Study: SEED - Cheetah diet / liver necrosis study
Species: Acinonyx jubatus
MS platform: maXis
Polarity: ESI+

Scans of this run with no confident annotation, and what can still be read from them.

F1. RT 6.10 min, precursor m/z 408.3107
373.2735 23 C24H37O3+ loss of H2O + NH3
357.2750 11
356.2661 25
355.2625 100 C24H35O2+ loss of 2 H2O + NH3
338.2562 16
337.2525 70 C24H33O+ loss of H9NO3
319.2414 14 C24H31+ loss of H11NO4
285.2203 9
229.1580 7
227.1797 7
213.1633 12 C16H21+
211.1485 7 C16H19+
199.1470 6 C15H19+
161.1327 6 C12H17+
159.1159 12 C12H15+
147.1167 10 C11H15+
145.1009 7 C11H13+
135.1165 6 C10H15+
Best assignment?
Tentatively 7alpha-hydroxy-3-oxo-5beta-cholan-24-oate, CC(CCC(=O)O)C1CCC2C3C(O)CC4CC(=O)CCC4(C)C3CCC12C or a related isomer (C24H38O4, [M+NH4]+).
Candidates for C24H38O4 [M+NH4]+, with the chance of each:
- 0.41 7alpha-hydroxy-3-oxo-5beta-cholan-24-oate, CC(CCC(=O)O)C1CCC2C3C(O)CC4CC(=O)CCC4(C)C3CCC12C
- 0.24 12alpha-hydroxy-3-oxo-5beta-cholan-24-oate, CC(CCC(=O)O)C1CCC2C3CCC4CC(=O)CCC4(C)C3CC(O)C12C
- 0.06 3beta-Hydroxy-11-oxo-5beta-cholan-24-oic Acid, CC(CCC(=O)O)C1CCC2C3CCC4CC(O)CCC4(C)C3C(=O)CC12C
- 0.05 CC(CCC(=O)O)C1CCC2C3CC(=O)C4CC(O)CCC4(C)C3CCC12C
- 0.24 none of these

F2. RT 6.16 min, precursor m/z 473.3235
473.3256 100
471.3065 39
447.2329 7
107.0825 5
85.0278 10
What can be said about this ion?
The ion is C27H46NaO5+. A better scan would help confirm this.

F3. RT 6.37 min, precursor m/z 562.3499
562.3478 100 precursor
560.3375 12
544.3351 4 C33H47NNaO4+ loss of H2O
491.2966 5
473.2728 5
397.2720 9
What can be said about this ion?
The ion is C33H49NNaO5+. A better scan would help confirm this.

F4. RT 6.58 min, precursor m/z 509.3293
507.2917 2
489.2820 6
472.2807 2
471.2758 5
285.0792 21 C13H17O5S+
259.0641 2
247.0455 4
246.0508 11
245.0479 100 C10H13O5S+
206.1268 5
205.1226 23 C13H17O2+
187.1074 3
166.0924 7
165.0902 58 C10H13O2+
149.0947 2
What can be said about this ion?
C29H49O5S+; most likely C29H48O5S as [M+H]+. No structure assigned.
Candidates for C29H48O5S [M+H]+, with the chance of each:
- 0.10 Cc1c(C)c2c(c(C)c1OS(=O)(=O)O)CCC(C)(C=CCC(C)CCCC(C)CCCC(C)C)O2 (in silico)
- 0.90 none of these

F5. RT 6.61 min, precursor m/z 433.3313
398.3126 42
397.3096 100 C27H41O2+ loss of 2 H2O
379.2982 24 C27H39O+ loss of 3 H2O
299.2398 16
271.2054 21 C19H27O+
255.2087 18 C19H27+
241.1949 16 C18H25+
227.1786 17 C17H23+
213.1640 21 C16H21+
201.1643 17 C15H21+
199.1469 16 C15H19+
173.1319 19 C13H17+
161.1320 23 C12H17+
159.1171 25 C12H15+
147.1165 20 C11H15+
145.1014 26 C11H13+
109.1009 23 C8H13+
95.0856 18 C7H11+
Best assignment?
[M+H-H2O]+ of C27H46O5; probably trihydroxycholestanoic acid, CC(CCCC(C)C1CCC2C3C(O)CC4CC(O)CCC4(C)C3CC(O)C12C)C(=O)O or a near isomer.
Candidates, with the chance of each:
- 0.13 trihydroxycholestanoic acid, CC(CCCC(C)C1CCC2C3C(O)CC4CC(O)CCC4(C)C3CC(O)C12C)C(=O)O as [M+H-H2O]+
- 0.04 3beta,7alpha-Dihydroxy-5-cholestenoate, CC(CCCC(C)C1CCC2C3C(O)C=C4CC(O)CCC4(C)C3CCC12C)C(=O)O as [M+H]+
- 0.04 3beta,4beta-dihydroxycholest-5-en-26-oate, CC(CCCC(C)C1CCC2C3CC=C4C(O)C(O)CCC4(C)C3CCC12C)C(=O)O as [M+H]+
- 0.79 none of these

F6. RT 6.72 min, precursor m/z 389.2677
231.1382 11 C15H19O2+
219.1367 9 C14H19O2+
217.1214 9 C14H17O2+
205.1207 27 C13H17O2+
203.1080 11
201.1249 10
199.1119 14 C14H15O+
191.1074 22 C12H15O2+
189.1282 8 C13H17O+
177.0891 20 C11H13O2+
166.0937 11
165.0903 100 C10H13O2+
163.1102 23 C11H15O+
149.0955 19 C10H13O+
145.1025 8
135.1139 8
133.1014 9 C10H13+
119.0866 8
What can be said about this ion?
C24H37O4+; most likely C24H36O4 as [M+H]+. No structure assigned.

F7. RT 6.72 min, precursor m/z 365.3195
365.3199 51 precursor
323.2708 25 C24H35+ loss of C3H6
309.2568 33 C23H33+ loss of C4H8
297.2569 46 C22H33+ loss of C5H8
284.2451 16
283.2416 73 C21H31+ loss of C6H10
253.1905 21
252.1853 65
237.1626 22 C18H21+
211.1475 100 C16H19+
196.1219 39
184.1261 31
183.1145 17
171.1161 53 C13H15+
170.1069 71
169.1009 48 C13H13+
155.0855 31 C12H11+
145.1001 18 C11H13+
Which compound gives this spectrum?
Tentative composition C27H41+.
Candidates, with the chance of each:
- 0.09 Cc1cc2c(c3c1C(C(C)CCCC(C)C)CC3)CCC1CC(O)CCC21C as [M+H-H2O]+
- 0.05 Cc1c2c(cc3c1CCC1(C)C3CCC1C(C)CCCC(C)C)C=CCC2 as [M+H]+
- 0.86 none of these

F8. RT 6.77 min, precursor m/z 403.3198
367.3004 18 C26H39O+ loss of 2 H2O
349.2850 13 C26H37+ loss of 3 H2O
284.2641 20
283.2621 100 C18H35O2+
241.1948 9 C18H25+
213.1636 10 C16H21+
199.1488 9 C15H19+
189.1613 8
187.1473 9 C14H19+
185.1315 9 C14H17+
173.1318 9 C13H17+
161.1327 8 C12H17+
159.1152 13 C12H15+
147.1169 18 C11H15+
145.1010 16 C11H13+
133.1024 9
109.1002 8 C8H13+
107.0847 12 C8H11+
Best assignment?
Tentative composition C26H43O3+.

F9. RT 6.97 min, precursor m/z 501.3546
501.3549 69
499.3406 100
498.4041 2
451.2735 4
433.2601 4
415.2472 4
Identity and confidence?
Tentative composition C29H50NaO5+.

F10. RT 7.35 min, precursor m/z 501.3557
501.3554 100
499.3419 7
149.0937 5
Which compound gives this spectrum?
The ion is C29H50NaO5+. This ion alone may not settle the call.

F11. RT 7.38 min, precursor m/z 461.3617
443.3427 8
343.2216 4
275.1995 5 C18H27O2+
205.1210 11 C13H17O2+
203.1041 8
191.1040 13
187.1447 4
177.0876 7
175.1110 4 C12H15O+
166.0930 12
165.0901 100 C10H13O2+
163.1115 9 C11H15O+
149.0958 13 C10H13O+
145.1011 4
137.0974 5
109.0984 4
95.0877 6
81.0688 6 C6H9+
Which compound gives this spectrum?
C29H49O4+; most likely C29H48O4 as [M+H]+. No structure assigned.
Candidates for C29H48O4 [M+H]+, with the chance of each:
- 0.30 13'-carboxy-alpha-tocopherol, Cc1c(C)c2c(c(C)c1O)CCC(C)(CCCC(C)CCCC(C)CCCC(C)C(=O)O)O2
- 0.05 Cc1c(O)cc2c(c1C)OC(C)(CCCC(C)C(CCC(C)CCCC(C)C)C(=O)O)CC2
- 0.65 none of these

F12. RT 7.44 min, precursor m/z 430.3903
430.3939 9
312.2985 16
311.2939 100 C20H39O2+
205.0858 5
165.0892 12 C10H13O2+
Best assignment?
The ion is C25H52NO4+. A better scan would help confirm this.

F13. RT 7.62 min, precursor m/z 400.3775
400.3794 13 precursor
331.9592 2
312.2968 23
311.2934 100 C20H39O2+ loss of C4H11NO
283.2664 3
107.0903 3
Annotation?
Tentative composition C24H50NO3+.
Candidates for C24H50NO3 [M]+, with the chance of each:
- 0.45 2-hydroxyethyl-dimethyl-(2-octadecanoyloxyethyl)azanium, CCCCCCCCCCCCCCCCCC(=O)OCC[N+](C)(C)CCO
- 0.55 none of these

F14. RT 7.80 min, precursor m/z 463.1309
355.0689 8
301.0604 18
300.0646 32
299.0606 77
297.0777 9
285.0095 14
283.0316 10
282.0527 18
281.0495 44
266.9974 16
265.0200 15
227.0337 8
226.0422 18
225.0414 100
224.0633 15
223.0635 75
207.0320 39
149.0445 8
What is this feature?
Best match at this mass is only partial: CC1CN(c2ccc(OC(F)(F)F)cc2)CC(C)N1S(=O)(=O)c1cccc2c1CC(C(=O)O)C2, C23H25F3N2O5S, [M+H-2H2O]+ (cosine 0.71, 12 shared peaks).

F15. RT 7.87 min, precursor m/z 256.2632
256.2624 100 precursor
158.1548 4 C9H20NO+ loss of C7H14
130.1266 4
116.1077 5 C6H14NO+
102.0895 9
89.0767 5
88.0752 12 C4H10NO+
What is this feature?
[M+H]+ of C16H33NO; probably Palmitamide, CCCCCCCCCCCCCCCC(N)=O or a near isomer. Class: Fatty Acyls.
Candidates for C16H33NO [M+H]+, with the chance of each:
- 0.75 Palmitamide, CCCCCCCCCCCCCCCC(N)=O
- 0.25 none of these

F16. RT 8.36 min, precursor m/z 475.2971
420.2352 2
419.2389 3
381.1804 2
365.1752 2
364.1743 18
363.1712 73 C20H28O4P+
363.1003 1
325.1187 1
309.1229 1
308.1120 17
307.1095 86 C16H20O4P+
269.0554 3
252.0493 14
251.0461 100 C12H12O4P+
250.9928 1
188.1147 1
175.0157 2
147.1170 4
Which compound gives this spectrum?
C28H44O4P+; most likely C28H43O4P as [M+H]+. No structure assigned.
Candidates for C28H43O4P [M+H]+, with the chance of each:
- 0.30 bis(2,4-ditert-butylphenyl) hydrogen phosphate, CC(C)(C)c1ccc(OP(=O)(O)Oc2ccc(C(C)(C)C)cc2C(C)(C)C)c(C(C)(C)C)c1
- 0.07 bis(2,6-ditert-butylphenyl) hydrogen phosphate, CC(C)(C)c1cccc(C(C)(C)C)c1OP(=O)(O)Oc1c(C(C)(C)C)cccc1C(C)(C)C
- 0.04 CC(C)(C)CC(C)(C)c1ccc(OP(=O)(O)Oc2ccc(C(C)(C)CC(C)(C)C)cc2)cc1
- 0.03 bis(3,5-ditert-butylphenyl) hydrogen phosphate, CC(C)(C)c1cc(OP(=O)(O)Oc2cc(C(C)(C)C)cc(C(C)(C)C)c2)cc(C(C)(C)C)c1
- 0.56 none of these

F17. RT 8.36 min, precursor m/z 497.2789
497.2785 100 precursor
494.5609 4
442.2198 11
441.2126 25 C24H35NaO4P+ loss of C4H8
184.8885 5
Best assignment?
[M+Na]+ of C28H43O4P; best candidate, uncertain: bis(2,4-ditert-butylphenyl) hydrogen phosphate, CC(C)(C)c1ccc(OP(=O)(O)Oc2ccc(C(C)(C)C)cc2C(C)(C)C)c(C(C)(C)C)c1. This ion alone may not settle the call.

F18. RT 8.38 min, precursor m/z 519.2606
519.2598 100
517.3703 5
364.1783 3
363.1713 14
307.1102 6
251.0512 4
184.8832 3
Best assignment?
C32H36N2NaO3+; most likely C32H36N2O3 as [M+Na]+. No structure assigned. This ion alone may not settle the call.

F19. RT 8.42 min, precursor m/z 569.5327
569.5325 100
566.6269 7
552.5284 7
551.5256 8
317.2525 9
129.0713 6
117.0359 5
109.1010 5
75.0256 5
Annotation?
Tentative composition C39H69O2+. A better scan would help confirm this.

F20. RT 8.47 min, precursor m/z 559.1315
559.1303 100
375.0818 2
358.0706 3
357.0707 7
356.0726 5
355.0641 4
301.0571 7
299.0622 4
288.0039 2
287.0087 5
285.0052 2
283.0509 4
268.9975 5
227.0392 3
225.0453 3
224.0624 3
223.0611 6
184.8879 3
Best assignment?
Likely siloxane background ion. A better scan would help confirm this.

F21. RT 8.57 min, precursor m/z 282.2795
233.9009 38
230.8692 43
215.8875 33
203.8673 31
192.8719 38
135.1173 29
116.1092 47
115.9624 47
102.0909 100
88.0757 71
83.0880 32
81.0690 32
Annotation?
Tentative composition C18H36NO+. A better scan would help confirm this. Some main peaks are unassigned, so the spectrum may be mixed.

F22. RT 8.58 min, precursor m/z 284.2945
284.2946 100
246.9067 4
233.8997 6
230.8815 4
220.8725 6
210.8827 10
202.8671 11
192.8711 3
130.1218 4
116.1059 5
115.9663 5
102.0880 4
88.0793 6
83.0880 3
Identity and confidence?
Likely inorganic or metal-containing ion.

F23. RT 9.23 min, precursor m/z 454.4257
437.4169 9
436.4145 23 C28H54NO2+ loss of H2O
409.4248 10
408.4198 29 C27H54NO+ loss of CH2O2
271.3200 22
270.3150 100 C18H40N+
269.3032 5
268.2997 22 C18H38N+
185.1347 6
184.1328 53 C10H18NO2+
167.1245 12
166.1225 72 C10H16NO+
139.1296 9
138.1274 67 C9H16N+
121.1010 11 C9H13+
93.0701 4 C7H9+
85.1008 7 C6H13+
71.0870 3
What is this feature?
Tentatively 10-(octadecylamino)-10-oxodecanoic acid, CCCCCCCCCCCCCCCCCCNC(=O)CCCCCCCCC(=O)O or a related isomer (C28H55NO3, [M+H]+).
Candidates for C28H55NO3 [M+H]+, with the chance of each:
- 0.69 10-(octadecylamino)-10-oxodecanoic acid, CCCCCCCCCCCCCCCCCCNC(=O)CCCCCCCCC(=O)O
- 0.31 none of these

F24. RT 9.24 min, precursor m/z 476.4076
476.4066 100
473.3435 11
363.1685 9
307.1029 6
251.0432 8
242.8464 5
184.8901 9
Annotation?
The ion is C28H55NNaO3+. This ion alone may not settle the call.

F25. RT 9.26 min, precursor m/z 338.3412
338.3384 71 precursor
321.3120 42 C22H41O+ loss of NH3
303.3034 53 C22H39+ loss of H2O + NH3
149.1318 68 C11H17+
139.1113 54 C9H15O+
135.1158 100 C10H15+
125.0952 39 C8H13O+
121.1008 74 C9H13+
114.0910 56 C6H12NO+
111.0797 43 C7H11O+
109.1009 69 C8H13+
107.0835 53
100.0760 59 C5H10NO+
97.1012 93 C7H13+
97.0657 40 C6H9O+
95.0851 80 C7H11+
83.0856 82 C6H11+
69.0701 50 C5H9+
Annotation?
C22H44NO+; most likely C22H43NO as [M+H]+. No structure assigned. Class: Fatty Acyls.
